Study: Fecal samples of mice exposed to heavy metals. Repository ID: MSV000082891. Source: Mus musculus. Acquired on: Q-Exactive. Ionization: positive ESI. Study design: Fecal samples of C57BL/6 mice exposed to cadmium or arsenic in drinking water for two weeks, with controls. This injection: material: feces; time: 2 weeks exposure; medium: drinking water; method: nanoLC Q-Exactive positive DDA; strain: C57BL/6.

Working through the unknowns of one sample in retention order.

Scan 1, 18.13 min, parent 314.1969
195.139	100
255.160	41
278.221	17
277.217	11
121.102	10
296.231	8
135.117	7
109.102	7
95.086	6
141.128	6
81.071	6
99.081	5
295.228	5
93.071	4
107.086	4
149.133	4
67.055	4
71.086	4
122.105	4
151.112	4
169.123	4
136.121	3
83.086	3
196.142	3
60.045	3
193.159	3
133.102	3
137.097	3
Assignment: Likely formula C16H24O5 ([M+NH4]+, ion C16H28NO5+).
Peak assignments: 81.071 C6H9+ | 93.071 C7H9+ | 95.086 C7H11+ | 99.081 C6H11O+ | 107.086 C8H11+ | 109.102 C8H13+ | 121.102 C9H13+ | 135.117 C10H15+ | 141.128 C9H17O+ | 149.133 C11H17+ | 195.139 C12H19O2+ | 255.160 C14H23O4+ (C2H5NO lost)

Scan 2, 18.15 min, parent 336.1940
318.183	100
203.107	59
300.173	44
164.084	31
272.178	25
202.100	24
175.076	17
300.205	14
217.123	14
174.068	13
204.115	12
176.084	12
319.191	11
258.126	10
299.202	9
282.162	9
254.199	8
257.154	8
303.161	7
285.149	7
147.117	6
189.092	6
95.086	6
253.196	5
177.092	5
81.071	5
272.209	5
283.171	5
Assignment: Probably not a sample metabolite as such: calcium adduct ion, CaC13H32N2O5+.

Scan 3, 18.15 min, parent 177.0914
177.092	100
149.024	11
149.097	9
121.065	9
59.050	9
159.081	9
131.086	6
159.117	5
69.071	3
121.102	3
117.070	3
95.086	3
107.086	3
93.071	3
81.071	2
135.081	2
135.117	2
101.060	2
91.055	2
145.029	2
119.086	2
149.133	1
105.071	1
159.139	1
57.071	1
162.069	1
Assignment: Composition C11H13O2+; not identified further.
Peak assignments: 57.071 C4H9+ | 59.050 C3H7O+ | 69.071 C5H9+ | 81.071 C6H9+ (C5H4O2 lost) | 91.055 C7H7+ (C4H6O2 lost) | 93.071 C7H9+ (C4H4O2 lost) | 95.086 C7H11+ (C4H2O2 lost) | 101.060 C5H9O2+ (C6H4 lost) | 105.071 C8H9+ (C3H4O2 lost) | 107.086 C8H11+ (C3H2O2 lost) | 117.070 C9H9+ (C2H4O2 lost) | 119.086 C9H11+ (C2H2O2 lost) | 121.065 C8H9O+ (C3H4O lost) | 121.102 C9H13+ (C2O2 lost) | 131.086 C10H11+ (CH2O2 lost) | 135.081 C9H11O+ (C2H2O lost) | 149.097 C10H13O+ (CO lost) | 159.081 C11H11O+ (H2O lost) | 177.092 precursor

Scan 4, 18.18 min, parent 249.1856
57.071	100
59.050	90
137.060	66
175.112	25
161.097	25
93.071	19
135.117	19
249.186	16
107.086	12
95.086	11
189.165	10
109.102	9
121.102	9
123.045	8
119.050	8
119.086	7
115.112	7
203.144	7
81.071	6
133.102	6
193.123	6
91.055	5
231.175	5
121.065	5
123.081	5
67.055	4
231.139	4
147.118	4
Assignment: Likely formula C16H24O2 ([M+H]+, ion C16H25O2+).
Peak assignments: 57.071 C4H9+ | 59.050 C3H7O+ | 67.055 C5H7+ | 81.071 C6H9+ | 91.055 C7H7+ | 93.071 C7H9+ | 95.086 C7H11+ | 107.086 C8H11+ | 109.102 C8H13+ | 115.112 C7H15O+ | 119.050 C8H7O+ | 119.086 C9H11+ | 121.065 C8H9O+ | 121.102 C9H13+ | 123.045 C7H7O2+ | 123.081 C8H11O+ | 133.102 C10H13+ | 135.117 C10H15+ | 137.060 C8H9O2+ | 147.118 C11H15+ | 161.097 C11H13O+ (C5H12O lost) | 175.112 C12H15O+ (C4H10O lost) | 189.165 C14H21+ (C2H4O2 lost) | 193.123 C12H17O2+ (C4H8 lost) | 203.144 C14H19O+ (C2H6O lost) | 231.175 C16H23O+ (H2O lost) | 249.186 precursor

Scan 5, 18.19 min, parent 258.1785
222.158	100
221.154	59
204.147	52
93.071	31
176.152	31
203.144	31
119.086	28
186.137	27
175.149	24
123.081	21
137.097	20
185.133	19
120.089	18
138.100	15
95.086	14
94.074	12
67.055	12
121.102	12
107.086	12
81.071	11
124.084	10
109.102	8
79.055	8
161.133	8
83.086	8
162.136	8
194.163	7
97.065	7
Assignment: Precursor loses 2 H2O to 222.158, 3 H2O to 204.147.

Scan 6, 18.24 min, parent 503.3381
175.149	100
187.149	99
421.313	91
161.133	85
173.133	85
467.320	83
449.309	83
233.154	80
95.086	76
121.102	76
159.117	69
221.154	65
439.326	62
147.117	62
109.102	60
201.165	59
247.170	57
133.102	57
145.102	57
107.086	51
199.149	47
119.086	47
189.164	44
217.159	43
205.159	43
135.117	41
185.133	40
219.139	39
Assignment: [M+H]+ of C30H46O6; probably ilexgeninA, CC1CCC2(C(=O)O)CCC3(C)C(=CCC4C5(C)CCC(O)C(C)(C(=O)O)C5CCC43C)C2C1(C)O or a near isomer.
Peak assignments: 95.086 C7H11+ | 107.086 C8H11+ | 109.102 C8H13+ | 119.086 C9H11+ | 121.102 C9H13+ | 133.102 C10H13+ | 135.117 C10H15+ | 145.102 C11H13+ | 147.117 C11H15+ | 159.117 C12H15+ | 161.133 C12H17+ | 173.133 C13H17+ | 175.149 C13H19+ | 185.133 C14H17+ | 187.149 C14H19+ | 189.164 C14H21+ | 199.149 C15H19+ | 201.165 C15H21+ | 205.159 C14H21O+ | 219.139 C14H19O2+ | 221.154 C14H21O2+ | 233.154 C15H21O2+ | 247.170 C16H23O2+ | 421.313 C29H41O2+ (CH6O4 lost) | 449.309 C30H41O3+ (3 H2O lost) | 467.320 C30H43O4+ (2 H2O lost)
Chance of each structure for C30H46O6 [M+H]+: ilexgeninA, CC1CCC2(C(=O)O)CCC3(C)C(=CCC4C5(C)CCC(O)C(C)(C(=O)O)C5CCC43C)C2C1(C)O: 0.06 | 16-Hydroxygypsogenic acid, CC1(C)CCC2(C(=O)O)C(O)CC3(C)C(=CCC4C5(C)CCC(O)C(C)(C(=O)O)C5CCC43C)C2C1: 0.05 | something else: 0.89

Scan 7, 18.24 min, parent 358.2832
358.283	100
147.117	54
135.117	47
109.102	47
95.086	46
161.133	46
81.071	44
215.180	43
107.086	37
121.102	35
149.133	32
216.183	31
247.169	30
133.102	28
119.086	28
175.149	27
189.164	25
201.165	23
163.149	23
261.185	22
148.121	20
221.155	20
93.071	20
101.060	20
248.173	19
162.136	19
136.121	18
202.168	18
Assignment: Small ions: 163.149 C12H19+, 161.133 C12H17+, 149.133 C11H17+, 147.117 C11H15+, 135.117 C10H15+, 133.102 C10H13+, 121.102 C9H13+, 119.086 C9H11+, 109.102 C8H13+, 107.086 C8H11+, 101.060 C5H9O2+, 95.086 C7H11+, 93.071 C7H9+, 81.071 C6H9+.

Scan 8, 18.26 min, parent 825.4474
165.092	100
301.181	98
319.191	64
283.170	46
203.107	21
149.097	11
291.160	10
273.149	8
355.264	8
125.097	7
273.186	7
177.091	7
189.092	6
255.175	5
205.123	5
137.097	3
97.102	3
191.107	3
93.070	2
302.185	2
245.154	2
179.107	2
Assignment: Small ions: 149.097 C10H13O+, 125.097 C8H13O+.
